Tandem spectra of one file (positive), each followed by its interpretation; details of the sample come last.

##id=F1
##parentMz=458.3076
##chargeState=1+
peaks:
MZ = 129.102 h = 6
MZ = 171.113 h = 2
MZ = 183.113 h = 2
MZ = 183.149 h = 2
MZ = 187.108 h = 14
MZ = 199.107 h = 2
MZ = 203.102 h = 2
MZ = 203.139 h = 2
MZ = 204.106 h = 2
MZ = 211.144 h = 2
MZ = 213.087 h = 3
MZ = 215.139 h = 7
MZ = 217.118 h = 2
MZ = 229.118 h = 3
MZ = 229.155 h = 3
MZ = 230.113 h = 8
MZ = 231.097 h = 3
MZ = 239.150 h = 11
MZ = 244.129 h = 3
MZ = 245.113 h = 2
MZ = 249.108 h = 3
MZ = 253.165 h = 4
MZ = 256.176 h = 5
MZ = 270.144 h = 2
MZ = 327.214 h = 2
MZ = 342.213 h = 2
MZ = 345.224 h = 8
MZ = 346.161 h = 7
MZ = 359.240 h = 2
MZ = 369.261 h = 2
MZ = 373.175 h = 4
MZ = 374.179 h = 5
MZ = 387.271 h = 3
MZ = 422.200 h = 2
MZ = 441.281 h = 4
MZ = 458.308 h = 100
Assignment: Best ion formula, uncertain: C20H40N7O5+. Retention 1.0 min.
Fragment ions: 458.308: C20H40N7O5+ precursor; 441.281: C20H37N6O5+ (loss of NH3); 387.271: C17H35N6O4+ (loss of C3H5NO); 369.261: C17H33N6O3+ (loss of C3H7NO2); 359.240: C15H31N6O4+ (loss of C5H9NO); 345.224: C14H29N6O4+ (loss of C6H11NO); 342.213: C15H28N5O4+ (loss of C5H12N2O); 327.214: C14H27N6O3+ (loss of C6H13NO2); 270.144: C12H20N3O4+ (loss of C8H20N4O); 256.176: C11H22N5O2+; 253.165: C12H21N4O2+; 245.113: C10H17N2O5+; 239.150: C11H19N4O2+; 231.097: C9H15N2O5+; 230.113: C9H16N3O4+; 229.155: C11H21N2O3+; 229.118: C10H17N2O4+; 217.118: C9H17N2O4+; 215.139: C10H19N2O3+; 213.087: C9H13N2O4+; 211.144: C11H19N2O2+; 203.139: C9H19N2O3+; 203.102: C8H15N2O4+; 199.107: C9H15N2O3+; 187.108: C8H15N2O3+; 183.149: C10H19N2O+; 183.113: C9H15N2O2+; 171.113: C8H15N2O2+; 129.102: C6H13N2O+

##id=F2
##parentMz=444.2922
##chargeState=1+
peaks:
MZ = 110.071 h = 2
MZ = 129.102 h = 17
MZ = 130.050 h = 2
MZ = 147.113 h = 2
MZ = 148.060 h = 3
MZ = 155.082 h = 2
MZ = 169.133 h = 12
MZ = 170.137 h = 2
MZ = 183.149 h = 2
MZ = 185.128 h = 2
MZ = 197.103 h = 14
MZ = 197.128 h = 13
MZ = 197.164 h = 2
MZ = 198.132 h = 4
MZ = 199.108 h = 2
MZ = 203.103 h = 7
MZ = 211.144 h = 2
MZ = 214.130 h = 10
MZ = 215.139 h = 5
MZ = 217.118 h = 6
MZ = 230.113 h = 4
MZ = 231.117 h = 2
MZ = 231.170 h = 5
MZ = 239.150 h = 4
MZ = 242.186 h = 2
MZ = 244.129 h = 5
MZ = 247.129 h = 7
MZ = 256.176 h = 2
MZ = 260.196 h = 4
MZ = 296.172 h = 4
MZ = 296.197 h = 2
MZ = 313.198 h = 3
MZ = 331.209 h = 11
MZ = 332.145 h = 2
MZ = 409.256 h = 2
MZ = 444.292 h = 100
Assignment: Precursor loses H2O + NH3 to 409.256. Fragments with one fitting formula: 155.082 C7H11N2O2+, 147.113 C6H15N2O2+, 130.050 C5H8NO3+, 110.071 C5H8N3+. Retention 1.0 min.

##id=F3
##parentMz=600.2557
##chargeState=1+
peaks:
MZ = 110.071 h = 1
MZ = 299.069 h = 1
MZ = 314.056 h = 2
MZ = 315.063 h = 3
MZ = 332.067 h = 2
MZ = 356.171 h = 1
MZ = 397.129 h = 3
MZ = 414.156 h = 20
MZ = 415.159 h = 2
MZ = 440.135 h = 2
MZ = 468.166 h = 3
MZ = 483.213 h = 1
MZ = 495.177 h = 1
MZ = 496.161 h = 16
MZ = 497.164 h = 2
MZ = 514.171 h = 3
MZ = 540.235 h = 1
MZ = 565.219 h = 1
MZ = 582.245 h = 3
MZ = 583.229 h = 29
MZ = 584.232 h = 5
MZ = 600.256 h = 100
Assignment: Ranked ion formulas (unconfirmed): C30H38N3O10+, score 0.53. Under C30H38N3O10+: main product ions: 583.229 C30H35N2O10+, 582.245 C30H36N3O9+, 565.219 C30H33N2O9+, 514.171 C26H28NO10+, 496.161 C26H26NO9+, 483.213 C26H31N2O7+, 468.166 C25H26NO8+, 440.135 C23H22NO8+, 414.156 C22H24NO7+, 397.129 C22H21O7+. Precursor loses NH3 to 583.229, H2O to 582.245. Retention 1.0 min.

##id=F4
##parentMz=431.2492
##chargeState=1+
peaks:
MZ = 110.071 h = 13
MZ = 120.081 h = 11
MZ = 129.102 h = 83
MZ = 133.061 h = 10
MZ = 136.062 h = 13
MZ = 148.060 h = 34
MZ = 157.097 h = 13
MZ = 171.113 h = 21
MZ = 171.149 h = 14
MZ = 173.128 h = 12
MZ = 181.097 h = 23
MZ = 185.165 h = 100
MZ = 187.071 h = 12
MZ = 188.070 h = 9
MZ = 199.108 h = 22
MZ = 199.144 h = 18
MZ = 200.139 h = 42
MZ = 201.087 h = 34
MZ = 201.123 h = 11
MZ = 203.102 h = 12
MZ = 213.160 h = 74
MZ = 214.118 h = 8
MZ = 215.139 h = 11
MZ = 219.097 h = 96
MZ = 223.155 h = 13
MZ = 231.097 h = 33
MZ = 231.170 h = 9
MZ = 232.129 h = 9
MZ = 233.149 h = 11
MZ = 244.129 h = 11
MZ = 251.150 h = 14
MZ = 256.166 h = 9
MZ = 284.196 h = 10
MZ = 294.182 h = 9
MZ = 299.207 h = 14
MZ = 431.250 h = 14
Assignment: Best ion formula, uncertain: C19H35N4O7+. Retention 1.0 min.
Fragment ions: 431.250: C19H35N4O7+ precursor; 299.207: C14H27N4O3+ (loss of C5H8O4); 294.182: C15H24N3O3+ (loss of C4H11NO4); 284.196: C14H26N3O3+ (loss of C5H9NO4); 256.166: C12H22N3O3+ (loss of C7H13NO4); 244.129: C10H18N3O4+ (loss of C9H17NO3); 233.149: C10H21N2O4+ (loss of C9H14N2O3); 232.129: C9H18N3O4+ (loss of C10H17NO3); 231.170: C11H23N2O3+; 231.097: C9H15N2O5+; 223.155: C11H19N4O+; 219.097: C8H15N2O5+; 215.139: C10H19N2O3+; 214.118: C9H16N3O3+; 213.160: C11H21N2O2+; 203.102: C8H15N2O4+; 201.123: C9H17N2O3+; 201.087: C8H13N2O4+; 200.139: C9H18N3O2+; 199.144: C10H19N2O2+; 199.108: C9H15N2O3+; 188.070: C11H10NO2+; 187.071: C7H11N2O4+; 185.165: C10H21N2O+; 181.097: C9H13N2O2+; 173.128: C8H17N2O2+; 171.149: C9H19N2O+; 171.113: C8H15N2O2+; 157.097: C7H13N2O2+; 148.060: C5H10NO4+; 133.061: C4H9N2O3+; 129.102: C6H13N2O+; 120.081: C8H10N+; 110.071: C5H8N3+

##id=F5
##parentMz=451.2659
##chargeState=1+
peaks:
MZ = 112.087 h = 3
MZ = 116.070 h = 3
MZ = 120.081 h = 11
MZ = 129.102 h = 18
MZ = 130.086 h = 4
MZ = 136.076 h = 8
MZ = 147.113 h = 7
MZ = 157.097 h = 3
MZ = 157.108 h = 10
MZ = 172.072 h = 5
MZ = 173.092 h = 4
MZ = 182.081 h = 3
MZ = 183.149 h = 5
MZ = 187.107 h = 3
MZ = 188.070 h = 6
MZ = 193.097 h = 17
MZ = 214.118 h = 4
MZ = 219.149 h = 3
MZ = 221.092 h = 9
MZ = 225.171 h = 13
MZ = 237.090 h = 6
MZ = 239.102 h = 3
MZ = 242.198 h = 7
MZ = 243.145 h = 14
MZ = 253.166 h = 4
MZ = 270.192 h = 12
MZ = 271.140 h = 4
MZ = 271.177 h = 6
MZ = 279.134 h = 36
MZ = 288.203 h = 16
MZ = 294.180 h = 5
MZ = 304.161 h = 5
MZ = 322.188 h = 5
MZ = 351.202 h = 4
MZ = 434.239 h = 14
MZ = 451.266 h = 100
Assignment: Best ion formula, uncertain: C21H35N6O5+. Retention 1.0 min.
Possible structures for C21H34N6O5 [M+H]+ (probability): arginyl-isoleucyl-tyrosine, CCC(C)C(NC(=O)C(N)CCCNC(=N)N)C(=O)NC(Cc1ccc(O)cc1)C(=O)O, p=0.09; Arg-Leu-Tyr, CC(C)CC(NC(=O)C(N)CCCN=C(N)N)C(=O)NC(Cc1ccc(O)cc1)C(=O)O, p=0.06; Leu-Arg-Tyr, CC(C)CC(N)C(=O)NC(CCCN=C(N)N)C(=O)NC(Cc1ccc(O)cc1)C(=O)O, p=0.05; Ile-Arg-Tyr, CCC(C)C(N)C(=O)NC(CCCN=C(N)N)C(=O)NC(Cc1ccc(O)cc1)C(=O)O, p=0.03; something else, p=0.77
Fragment ions: 451.266: C21H35N6O5+ precursor; 434.239: C21H32N5O5+ (loss of NH3); 351.202: C17H27N4O4+ (loss of C4H8N2O); 322.188: C15H24N5O3+ (loss of C6H11NO2); 304.161: C11H22N5O5+ (loss of C10H13N); 294.180: C15H24N3O3+ (loss of C6H11N3O2); 288.203: C12H26N5O3+ (loss of C9H9NO2); 279.134: C14H19N2O4+ (loss of C7H16N4O); 271.177: C12H23N4O3+ (loss of C9H12N2O2); 271.140: C11H19N4O4+ (loss of C10H16N2O); 270.192: C12H24N5O2+ (loss of C9H11NO3); 253.166: C12H21N4O2+ (loss of C9H14N2O3); 243.145: C10H19N4O3+; 242.198: C11H24N5O+; 239.102: C11H15N2O4+; 237.090: C16H13O2+; 225.171: C11H21N4O+; 221.092: C11H13N2O3+; 219.149: C13H19N2O+; 214.118: C9H16N3O3+; 193.097: C10H13N2O2+; 188.070: C11H10NO2+; 187.107: C8H15N2O3+; 183.149: C10H19N2O+; 182.081: C9H12NO3+; 173.092: C7H13N2O3+; 172.072: C6H10N3O3+; 157.108: C6H13N4O+; 157.097: C7H13N2O2+; 147.113: C6H15N2O2+; 136.076: C8H10NO+; 130.086: C6H12NO2+; 129.102: C6H13N2O+; 120.081: C8H10N+; 116.070: C5H10NO2+; 112.087: C5H10N3+

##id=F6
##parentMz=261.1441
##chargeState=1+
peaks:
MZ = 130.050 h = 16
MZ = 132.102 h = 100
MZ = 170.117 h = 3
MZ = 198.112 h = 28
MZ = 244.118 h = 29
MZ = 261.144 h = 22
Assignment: Tentatively gamma-Glutamylleucine, CC(C)CC(NC(=O)CCC(N)C(=O)O)C(=O)O or a related isomer (C11H20N2O5, [M+H]+). Retention 1.0 min.
Possible structures for C11H20N2O5 [M+H]+ (probability): gamma-Glutamylleucine, CC(C)CC(NC(=O)CCC(N)C(=O)O)C(=O)O, p=0.67; gamma-Glu-Ile, CCC(C)C(NC(=O)CCC(N)C(=O)O)C(=O)O, p=0.09; something else, p=0.24
Fragment ions: 261.144: C11H21N2O5+ precursor; 244.118: C11H18NO5+ (loss of NH3); 198.112: C10H16NO3+ (loss of CH5NO2); 132.102: C6H14NO2+ (loss of C5H7NO3); 130.050: C5H8NO3+ (loss of C6H13NO2)

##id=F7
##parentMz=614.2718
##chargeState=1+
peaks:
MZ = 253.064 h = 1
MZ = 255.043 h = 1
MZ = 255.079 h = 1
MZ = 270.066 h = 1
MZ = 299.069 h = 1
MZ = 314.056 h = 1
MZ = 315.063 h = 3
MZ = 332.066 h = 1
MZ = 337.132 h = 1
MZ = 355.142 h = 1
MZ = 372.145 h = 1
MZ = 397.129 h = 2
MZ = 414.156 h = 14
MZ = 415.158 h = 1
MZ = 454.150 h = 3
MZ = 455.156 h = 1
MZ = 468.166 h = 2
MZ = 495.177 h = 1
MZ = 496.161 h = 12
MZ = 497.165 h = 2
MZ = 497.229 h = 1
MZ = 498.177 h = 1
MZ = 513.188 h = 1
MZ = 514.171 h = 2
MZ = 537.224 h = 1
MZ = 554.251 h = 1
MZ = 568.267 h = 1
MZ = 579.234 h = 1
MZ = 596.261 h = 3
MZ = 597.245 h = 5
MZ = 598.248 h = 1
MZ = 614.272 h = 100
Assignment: Ranked ion formulas (unconfirmed): C31H40N3O10+, score 0.29. Precursor loses NH3 to 597.245, H2O to 596.261. Retention 1.0 min.

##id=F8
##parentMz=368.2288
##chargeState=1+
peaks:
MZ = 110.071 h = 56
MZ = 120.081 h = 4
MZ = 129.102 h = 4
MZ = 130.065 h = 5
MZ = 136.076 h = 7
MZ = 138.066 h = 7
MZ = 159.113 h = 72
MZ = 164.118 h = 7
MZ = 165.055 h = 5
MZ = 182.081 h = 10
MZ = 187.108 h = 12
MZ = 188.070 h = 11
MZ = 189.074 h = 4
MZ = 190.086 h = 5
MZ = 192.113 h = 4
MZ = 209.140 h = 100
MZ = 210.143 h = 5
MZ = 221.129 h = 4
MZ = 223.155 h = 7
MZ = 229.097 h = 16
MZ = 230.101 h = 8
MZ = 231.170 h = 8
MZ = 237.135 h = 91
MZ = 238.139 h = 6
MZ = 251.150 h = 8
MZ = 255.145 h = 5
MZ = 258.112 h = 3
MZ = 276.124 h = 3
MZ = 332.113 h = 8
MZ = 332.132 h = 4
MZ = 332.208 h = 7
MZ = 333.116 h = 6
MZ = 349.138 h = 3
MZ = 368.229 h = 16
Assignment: Ranked ion formulas (unconfirmed): C17H30N5O4+, score 0.19. Fragments with one fitting formula: 164.118 C9H14N3+, 110.071 C5H8N3+. Retention 1.0 min.

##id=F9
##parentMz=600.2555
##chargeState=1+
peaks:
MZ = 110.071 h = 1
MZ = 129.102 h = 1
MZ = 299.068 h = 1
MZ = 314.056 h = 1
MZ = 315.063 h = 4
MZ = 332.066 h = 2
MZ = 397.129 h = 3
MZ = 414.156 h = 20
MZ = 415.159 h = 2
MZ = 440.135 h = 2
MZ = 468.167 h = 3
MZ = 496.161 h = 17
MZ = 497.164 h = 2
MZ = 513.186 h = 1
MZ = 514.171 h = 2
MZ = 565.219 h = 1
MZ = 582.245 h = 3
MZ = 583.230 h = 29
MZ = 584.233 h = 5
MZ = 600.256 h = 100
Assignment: Ranked ion formulas (unconfirmed): C30H38N3O10+, score 0.62. Under C30H38N3O10+: fragment formulas: 583.230 C30H35N2O10+, 582.245 C30H36N3O9+, 565.219 C30H33N2O9+, 514.171 C26H28NO10+, 496.161 C26H26NO9+, 468.167 C25H26NO8+, 440.135 C23H22NO8+, 414.156 C22H24NO7+, 397.129 C22H21O7+, 129.102 C6H13N2O+. Precursor loses NH3 to 583.230, H2O to 582.245. Retention 1.1 min.

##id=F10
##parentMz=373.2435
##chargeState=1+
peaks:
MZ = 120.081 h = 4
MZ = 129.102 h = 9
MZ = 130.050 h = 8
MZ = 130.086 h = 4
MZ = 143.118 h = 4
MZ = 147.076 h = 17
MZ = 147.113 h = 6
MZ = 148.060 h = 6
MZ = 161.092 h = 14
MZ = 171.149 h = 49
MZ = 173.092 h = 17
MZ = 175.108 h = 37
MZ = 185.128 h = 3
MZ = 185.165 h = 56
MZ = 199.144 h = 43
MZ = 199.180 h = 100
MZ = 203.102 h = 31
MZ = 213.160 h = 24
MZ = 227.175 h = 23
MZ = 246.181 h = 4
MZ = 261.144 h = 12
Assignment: Ranked ion formulas (unconfirmed): C17H33N4O5+, score 0.13. Fragments with one fitting formula: 173.092 C7H13N2O3+, 161.092 C6H13N2O3+, 147.113 C6H15N2O2+, 147.076 C5H11N2O3+, 130.050 C5H8NO3+. Retention 1.1 min.

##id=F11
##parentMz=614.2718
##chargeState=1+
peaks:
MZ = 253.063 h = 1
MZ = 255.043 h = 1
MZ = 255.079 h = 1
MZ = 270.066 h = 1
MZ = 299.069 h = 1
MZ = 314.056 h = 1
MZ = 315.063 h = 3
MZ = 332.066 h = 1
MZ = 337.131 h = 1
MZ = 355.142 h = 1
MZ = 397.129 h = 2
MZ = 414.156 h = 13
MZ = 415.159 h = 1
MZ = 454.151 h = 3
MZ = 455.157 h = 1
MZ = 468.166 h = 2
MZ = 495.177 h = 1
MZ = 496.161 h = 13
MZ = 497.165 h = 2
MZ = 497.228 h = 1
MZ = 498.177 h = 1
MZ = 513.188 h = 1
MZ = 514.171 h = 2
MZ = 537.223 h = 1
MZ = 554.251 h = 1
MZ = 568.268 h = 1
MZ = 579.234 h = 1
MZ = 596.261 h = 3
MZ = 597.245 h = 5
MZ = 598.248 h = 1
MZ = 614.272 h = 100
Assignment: Ranked ion formulas (unconfirmed): C31H40N3O10+, score 0.29. Precursor loses NH3 to 597.245, H2O to 596.261. Retention 1.1 min.

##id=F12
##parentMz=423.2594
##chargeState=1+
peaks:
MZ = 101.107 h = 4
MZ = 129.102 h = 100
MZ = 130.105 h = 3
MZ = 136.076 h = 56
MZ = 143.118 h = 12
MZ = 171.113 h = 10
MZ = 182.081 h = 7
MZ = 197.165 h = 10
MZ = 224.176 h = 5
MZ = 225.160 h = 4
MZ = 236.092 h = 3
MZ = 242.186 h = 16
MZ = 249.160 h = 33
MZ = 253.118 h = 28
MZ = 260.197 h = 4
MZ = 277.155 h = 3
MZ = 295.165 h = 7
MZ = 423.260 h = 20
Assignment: Tentatively Lys-Tyr-Leu, CC(C)CC(NC(=O)C(Cc1ccc(O)cc1)NC(=O)C(N)CCCCN)C(=O)O or a related isomer (C21H34N4O5, [M+H]+). Likely class: Polypeptides. Retention 1.1 min.
Fragment ions: 423.260: C21H35N4O5+ precursor; 295.165: C15H23N2O4+ (loss of C6H12N2O); 253.118: C12H17N2O4+ (loss of C9H18N2O); 249.160: C14H21N2O2+ (loss of C7H14N2O3); 242.186: C12H24N3O2+ (loss of C9H11NO3); 225.160: C12H21N2O2+ (loss of C9H14N2O3); 224.176: C12H22N3O+ (loss of C9H13NO4); 197.165: C11H21N2O+; 182.081: C9H12NO3+; 171.113: C8H15N2O2+; 143.118: C7H15N2O+; 136.076: C8H10NO+; 129.102: C6H13N2O+

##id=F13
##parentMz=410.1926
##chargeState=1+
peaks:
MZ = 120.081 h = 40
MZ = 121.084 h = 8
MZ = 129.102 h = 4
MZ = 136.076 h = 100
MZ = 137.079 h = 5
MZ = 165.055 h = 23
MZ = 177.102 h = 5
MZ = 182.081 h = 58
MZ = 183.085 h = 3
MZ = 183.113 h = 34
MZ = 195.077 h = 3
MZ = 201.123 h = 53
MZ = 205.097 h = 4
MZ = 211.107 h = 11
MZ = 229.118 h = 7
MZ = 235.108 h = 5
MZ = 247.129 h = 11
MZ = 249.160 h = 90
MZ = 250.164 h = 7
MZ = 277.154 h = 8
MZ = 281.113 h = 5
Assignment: Tentatively Glu-Val-Tyr, CC(C)C(NC(=O)C(N)CCC(=O)O)C(=O)NC(Cc1ccc(O)cc1)C(=O)O or a related isomer (C19H27N3O7, [M+H]+). Retention 1.2 min.
Possible structures for C19H27N3O7 [M+H]+ (probability): Leu-Asp-Tyr, CC(C)CC(N)C(=O)NC(CC(=O)O)C(=O)NC(Cc1ccc(O)cc1)C(=O)O, p=0.05; Asp-Leu-Tyr, CC(C)CC(NC(=O)C(N)CC(=O)O)C(=O)NC(Cc1ccc(O)cc1)C(=O)O, p=0.04; Glu-Val-Tyr, CC(C)C(NC(=O)C(N)CCC(=O)O)C(=O)NC(Cc1ccc(O)cc1)C(=O)O, p=0.03; something else, p=0.88
Fragment ions: 281.113: C13H17N2O5+ (loss of C6H11NO2); 277.154: C15H21N2O3+ (loss of C4H7NO4); 249.160: C14H21N2O2+ (loss of C5H7NO5); 247.129: C10H19N2O5+ (loss of C9H9NO2); 235.108: C12H15N2O3+ (loss of C7H13NO4); 229.118: C10H17N2O4+ (loss of C9H11NO3); 211.107: C10H15N2O3+ (loss of C9H13NO4); 205.097: C11H13N2O2+; 201.123: C9H17N2O3+; 183.113: C9H15N2O2+; 182.081: C9H12NO3+; 177.102: C10H13N2O+; 165.055: C9H9O3+; 136.076: C8H10NO+; 120.081: C8H10N+

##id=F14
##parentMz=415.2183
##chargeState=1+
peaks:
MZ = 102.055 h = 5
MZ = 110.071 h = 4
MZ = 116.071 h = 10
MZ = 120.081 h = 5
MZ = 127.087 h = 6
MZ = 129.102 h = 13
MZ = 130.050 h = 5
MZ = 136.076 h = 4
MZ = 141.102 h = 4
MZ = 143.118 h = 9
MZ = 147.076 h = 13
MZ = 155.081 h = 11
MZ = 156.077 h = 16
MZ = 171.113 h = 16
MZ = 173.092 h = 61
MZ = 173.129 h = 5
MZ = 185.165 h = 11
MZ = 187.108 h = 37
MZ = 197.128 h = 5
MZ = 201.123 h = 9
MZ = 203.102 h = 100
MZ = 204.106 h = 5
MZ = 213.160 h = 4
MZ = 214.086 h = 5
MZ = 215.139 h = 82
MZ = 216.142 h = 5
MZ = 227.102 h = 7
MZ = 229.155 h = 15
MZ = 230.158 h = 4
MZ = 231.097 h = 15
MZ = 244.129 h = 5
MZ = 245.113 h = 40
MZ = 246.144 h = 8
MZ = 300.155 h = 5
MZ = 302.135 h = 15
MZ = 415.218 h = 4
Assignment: Best ion formula, uncertain: C18H31N4O7+. Retention 1.2 min.
Fragment ions: 415.218: C18H31N4O7+ precursor; 302.135: C12H20N3O6+ (loss of C6H11NO); 300.155: C13H22N3O5+ (loss of C5H9NO2); 246.144: C10H20N3O4+ (loss of C8H11NO3); 245.113: C10H17N2O5+ (loss of C8H14N2O2); 244.129: C10H18N3O4+ (loss of C8H13NO3); 231.097: C9H15N2O5+ (loss of C9H16N2O2); 229.155: C11H21N2O3+ (loss of C7H10N2O4); 227.102: C10H15N2O4+ (loss of C8H16N2O3); 215.139: C10H19N2O3+; 214.086: C13H12NO2+; 213.160: C11H21N2O2+; 203.102: C8H15N2O4+; 201.123: C9H17N2O3+; 197.128: C10H17N2O2+; 187.108: C8H15N2O3+; 185.165: C10H21N2O+; 173.129: C8H17N2O2+; 173.092: C7H13N2O3+; 171.113: C8H15N2O2+; 156.077: C6H10N3O2+; 155.081: C7H11N2O2+; 147.076: C5H11N2O3+; 143.118: C7H15N2O+; 136.076: C8H10NO+; 130.050: C5H8NO3+; 129.102: C6H13N2O+; 127.087: C6H11N2O+; 120.081: C8H10N+; 116.071: C5H10NO2+; 102.055: C4H8NO2+

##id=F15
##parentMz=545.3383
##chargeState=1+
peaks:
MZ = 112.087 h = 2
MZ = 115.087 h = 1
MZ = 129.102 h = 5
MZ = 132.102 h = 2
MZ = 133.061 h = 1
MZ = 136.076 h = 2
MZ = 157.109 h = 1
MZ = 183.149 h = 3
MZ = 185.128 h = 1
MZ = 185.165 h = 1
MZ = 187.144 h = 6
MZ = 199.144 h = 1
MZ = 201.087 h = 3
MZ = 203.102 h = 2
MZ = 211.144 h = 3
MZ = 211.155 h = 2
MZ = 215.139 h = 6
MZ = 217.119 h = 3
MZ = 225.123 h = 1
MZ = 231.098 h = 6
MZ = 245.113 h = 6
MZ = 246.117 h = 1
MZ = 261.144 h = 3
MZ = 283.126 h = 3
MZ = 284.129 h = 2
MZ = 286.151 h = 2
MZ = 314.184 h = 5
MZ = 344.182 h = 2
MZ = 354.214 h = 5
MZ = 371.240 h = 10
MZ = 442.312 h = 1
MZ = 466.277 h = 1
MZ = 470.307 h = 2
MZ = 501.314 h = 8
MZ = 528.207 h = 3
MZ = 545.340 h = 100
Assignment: Precursor loses C2H5NO2 to 470.307. Fragments with one fitting formula: 115.087 C5H11N2O+, 112.087 C5H10N3+. Retention 1.2 min.

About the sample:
Species: Streptomyces sp.
Instrument: Q Exactive
Preparation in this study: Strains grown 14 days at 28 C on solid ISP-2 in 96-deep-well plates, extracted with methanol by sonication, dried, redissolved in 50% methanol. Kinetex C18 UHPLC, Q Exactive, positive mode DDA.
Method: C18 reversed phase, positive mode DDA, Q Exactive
Time: 14 days
Material: culture extract
Extract: methanol
Medium: ISP-2 agar
Title: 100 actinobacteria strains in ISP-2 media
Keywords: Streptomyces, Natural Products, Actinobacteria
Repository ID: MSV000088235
